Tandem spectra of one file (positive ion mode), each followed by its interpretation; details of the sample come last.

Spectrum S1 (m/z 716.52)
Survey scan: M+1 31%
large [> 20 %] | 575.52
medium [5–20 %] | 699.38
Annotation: Tentative composition C39H75NO8P+. This scan alone may not settle the call. Estimated probability 0.70. RT 103.8 min. CE 35.

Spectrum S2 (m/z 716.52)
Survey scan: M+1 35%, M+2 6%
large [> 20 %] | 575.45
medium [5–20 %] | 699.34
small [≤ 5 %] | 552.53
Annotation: Tentative composition C39H75NO8P+. This scan alone may not settle the call. RT 104.2 min. CE 35.

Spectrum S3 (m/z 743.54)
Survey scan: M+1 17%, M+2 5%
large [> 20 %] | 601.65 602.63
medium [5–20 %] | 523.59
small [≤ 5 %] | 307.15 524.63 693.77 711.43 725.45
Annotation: Tentative composition C41H77NO8P+. The selected precursor is its M+1 isotope peak. RT 104.3 min. CE 35.

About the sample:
Listed for the study as a whole: food metagenome, blank sample
Mass spectrometer: LTQ-FT (Thermo Fisher Scientific)
This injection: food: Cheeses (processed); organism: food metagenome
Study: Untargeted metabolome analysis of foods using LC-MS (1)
